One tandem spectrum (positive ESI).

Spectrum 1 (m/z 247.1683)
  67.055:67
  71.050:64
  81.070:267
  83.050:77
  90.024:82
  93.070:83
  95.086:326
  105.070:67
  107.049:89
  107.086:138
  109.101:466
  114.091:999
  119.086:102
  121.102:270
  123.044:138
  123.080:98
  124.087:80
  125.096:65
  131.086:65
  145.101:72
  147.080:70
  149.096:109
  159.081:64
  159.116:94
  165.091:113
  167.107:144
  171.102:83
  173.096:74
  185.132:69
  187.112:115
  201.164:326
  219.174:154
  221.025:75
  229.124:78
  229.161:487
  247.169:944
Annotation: Likely formula C16H22O2 ([M+H]+, ion C16H23O2+). This scan alone may not settle the call. RT 8.2 min.
Ranked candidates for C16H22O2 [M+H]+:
- 0.16 CC1CCCC2(C)CC3OC(=O)C4(CC4)C3C=C12
- 0.84 other
Assigned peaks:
- 67.055 = C5H7+
- 71.050 = C4H7O+
- 81.070 = C6H9+
- 83.050 = C5H7O+
- 93.070 = C7H9+
- 95.086 = C7H11+
- 105.070 = C8H9+
- 107.049 = C7H7O+
- 107.086 = C8H11+
- 109.101 = C8H13+
- 119.086 = C9H11+
- 121.102 = C9H13+
- 123.044 = C7H7O2+
- 123.080 = C8H11O+
- 125.096 = C8H13O+
- 131.086 = C10H11+
- 145.101 = C11H13+
- 147.080 = C10H11O+
- 149.096 = C10H13O+
- 159.081 = C11H11O+
- 159.116 = C12H15+
- 165.091 = C10H13O2+
- 167.107 = C10H15O2+
- 173.096 = C12H13O+
- 185.132 = C14H17+
- 187.112 = C13H15O+
- 201.164 = C15H21+
- 219.174 = C15H23O+
- 247.169 = precursor

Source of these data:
The study covers: Bacteria, Fungi
Instrument: Q Exactive Plus
Material: building material coupon swab
Setting: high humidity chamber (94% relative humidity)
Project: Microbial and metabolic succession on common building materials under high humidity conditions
